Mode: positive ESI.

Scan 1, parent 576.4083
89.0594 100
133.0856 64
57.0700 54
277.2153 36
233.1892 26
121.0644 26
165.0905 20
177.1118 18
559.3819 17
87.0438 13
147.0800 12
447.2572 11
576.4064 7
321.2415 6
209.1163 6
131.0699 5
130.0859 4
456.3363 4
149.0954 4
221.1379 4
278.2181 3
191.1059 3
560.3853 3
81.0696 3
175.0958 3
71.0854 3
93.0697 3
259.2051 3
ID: [M+NH4]+ of C30H54O9; best candidate, uncertain: Anapoe-X-114, CC(C)(C)CC(C)(C)c1ccc(OCCOCCOCCOCCOCCOCCOCCOCCO)cc1. Retention time: 6.7 min.
Possible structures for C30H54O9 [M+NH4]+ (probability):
0.54 Anapoe-X-114, CC(C)(C)CC(C)(C)c1ccc(OCCOCCOCCOCCOCCOCCOCCOCCO)cc1
0.11 CCCCCCCCc1ccc(OCCOCCOCCOCCOCCOCCOCCOCCO)cc1
0.35 something else
Annotated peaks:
576.4064 C30H58NO9+ (precursor)
559.3819 C30H55O9+ loss of NH3
447.2572 C22H39O9+
277.2153 C18H29O2+
233.1892 C16H25O+
209.1163 C12H17O3+
177.1118 C8H17O4+
165.0905 C10H13O2+
149.0954 C10H13O+
147.0800 C10H11O+
133.0856 C6H13O3+
131.0699 C6H11O3+
121.0644 C8H9O+
89.0594 C4H9O2+
87.0438 C4H7O2+
57.0700 C4H9+

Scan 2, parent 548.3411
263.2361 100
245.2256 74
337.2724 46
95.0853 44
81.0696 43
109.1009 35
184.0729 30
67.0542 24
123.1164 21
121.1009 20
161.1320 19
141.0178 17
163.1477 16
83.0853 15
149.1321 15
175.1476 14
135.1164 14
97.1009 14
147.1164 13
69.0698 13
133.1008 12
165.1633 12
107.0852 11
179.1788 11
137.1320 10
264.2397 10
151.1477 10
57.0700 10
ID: Formula candidates: C27H50NO10+ 0.81. Top candidate: [M+NH4]+ of C27H46O10. Under C27H50NO10+: assigned ions: 337.2724 C21H37O3+, 263.2361 C18H31O+, 245.2256 C18H29+, 179.1788 C13H23+, 175.1476 C13H19+, 165.1633 C12H21+, 163.1477 C12H19+, 161.1320 C12H17+, 151.1477 C11H19+, 149.1321 C11H17+, 147.1164 C11H15+, 141.0178 C6H5O4+, 137.1320 C10H17+, 135.1164 C10H15+, 133.1008 C10H13+, 123.1164 C9H15+, 109.1009 C8H13+, 107.0852 C8H11+, 97.1009 C7H13+, 95.0853 C7H11+, 83.0853 C6H11+, 81.0696 C6H9+, 69.0698 C5H9+, 67.0542 C5H7+, 57.0700 C4H9+. Retention time: 6.7 min.

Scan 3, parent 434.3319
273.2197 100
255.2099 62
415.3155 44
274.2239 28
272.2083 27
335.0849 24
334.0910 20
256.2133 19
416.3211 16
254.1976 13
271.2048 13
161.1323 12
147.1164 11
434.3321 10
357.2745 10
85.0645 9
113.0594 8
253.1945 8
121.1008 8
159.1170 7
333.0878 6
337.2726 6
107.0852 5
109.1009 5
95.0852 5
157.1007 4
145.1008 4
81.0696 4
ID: Small ions: 161.1323 C12H17+, 147.1164 C11H15+, 113.0594 C6H9O2+, 107.0852 C8H11+, 85.0645 C5H9O+. Retention time: 6.7 min.

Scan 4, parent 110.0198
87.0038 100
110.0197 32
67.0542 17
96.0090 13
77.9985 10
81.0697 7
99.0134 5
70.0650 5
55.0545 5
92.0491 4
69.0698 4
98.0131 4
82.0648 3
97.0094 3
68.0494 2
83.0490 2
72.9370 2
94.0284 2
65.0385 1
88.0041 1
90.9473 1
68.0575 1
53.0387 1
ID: Unassigned. Retention time: 6.7 min.

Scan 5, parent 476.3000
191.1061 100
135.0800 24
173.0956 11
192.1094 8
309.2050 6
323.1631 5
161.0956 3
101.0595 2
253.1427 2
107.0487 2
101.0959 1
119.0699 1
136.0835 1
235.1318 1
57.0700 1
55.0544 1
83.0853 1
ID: [M+NH4]+ of C27H38O6, probably CCCCOCCOCC(O)COc1ccc(C(C)(C)c2ccc(OCC3CO3)cc2)cc1. Retention time: 6.7 min.
Possible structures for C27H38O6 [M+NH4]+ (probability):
0.78 CCCCOCCOCC(O)COc1ccc(C(C)(C)c2ccc(OCC3CO3)cc2)cc1
0.22 something else
Annotated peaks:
309.2050 C18H29O4+ from *C(C)(C)c1ccc(OCC(O)COCCOCCCC)cc1
191.1061 C12H15O2+ from *C(C)(C)c1ccc(OCC2CO2)cc1
173.0956 C12H13O+
135.0800 C9H11O+

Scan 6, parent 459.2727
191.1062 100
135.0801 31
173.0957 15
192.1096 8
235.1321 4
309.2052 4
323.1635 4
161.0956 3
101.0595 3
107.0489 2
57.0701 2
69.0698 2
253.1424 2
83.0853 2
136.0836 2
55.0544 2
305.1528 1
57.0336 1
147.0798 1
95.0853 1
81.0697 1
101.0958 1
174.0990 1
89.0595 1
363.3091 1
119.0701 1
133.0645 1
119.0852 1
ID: [M+H]+ of C27H38O6, probably CCCCOCCOCC(O)COc1ccc(C(C)(C)c2ccc(OCC3CO3)cc2)cc1. Retention time: 6.7 min.
Possible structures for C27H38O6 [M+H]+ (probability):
0.71 CCCCOCCOCC(O)COc1ccc(C(C)(C)c2ccc(OCC3CO3)cc2)cc1
0.29 something else
Annotated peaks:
235.1321 C14H19O3+
191.1062 C12H15O2+ from *C(C)(C)c1ccc(OCC2CO2)cc1
173.0957 C12H13O+
135.0801 C9H11O+

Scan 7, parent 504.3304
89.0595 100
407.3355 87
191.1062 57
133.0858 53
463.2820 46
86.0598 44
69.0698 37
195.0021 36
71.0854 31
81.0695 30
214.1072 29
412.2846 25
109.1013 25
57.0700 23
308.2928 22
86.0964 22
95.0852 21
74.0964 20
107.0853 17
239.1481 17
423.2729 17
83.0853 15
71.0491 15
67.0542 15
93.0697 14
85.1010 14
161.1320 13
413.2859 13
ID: Tentative composition C29H46NO6+. This scan alone may not settle the call. Retention time: 6.7 min.
Annotated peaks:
423.2729 C24H39O6+ loss of C5H7N
412.2846 C26H38NO3+ loss of C3H8O3
239.1481 C10H23O6+
214.1072 C10H16NO4+
191.1062 C12H15O2+
161.1320 C12H17+
109.1013 C8H13+
107.0853 C8H11+
95.0852 C7H11+
93.0697 C7H9+
86.0964 C5H12N+
86.0598 C4H8NO+
85.1010 C6H13+
83.0853 C6H11+
81.0695 C6H9+
74.0964 C4H12N+
71.0854 C5H11+
71.0491 C4H7O+
69.0698 C5H9+
67.0542 C5H7+
57.0700 C4H9+

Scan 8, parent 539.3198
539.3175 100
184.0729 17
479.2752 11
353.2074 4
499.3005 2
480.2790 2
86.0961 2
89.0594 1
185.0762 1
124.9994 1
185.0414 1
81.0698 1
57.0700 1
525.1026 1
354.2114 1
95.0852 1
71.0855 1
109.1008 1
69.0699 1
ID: Small ions: 89.0594 C4H9O2+, 86.0961 C5H12N+. Retention time: 6.7 min.

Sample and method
Species: Alternaria
Mass spectrometer: Q Exactive
Preparation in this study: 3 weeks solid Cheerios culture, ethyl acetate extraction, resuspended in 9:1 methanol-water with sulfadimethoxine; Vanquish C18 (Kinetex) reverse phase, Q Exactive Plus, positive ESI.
Extract: ethyl acetate
Time: 3 weeks
Method: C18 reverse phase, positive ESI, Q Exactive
Material: fungal culture extract
Study: Chemical and Genetic Fungal Diversity
Repository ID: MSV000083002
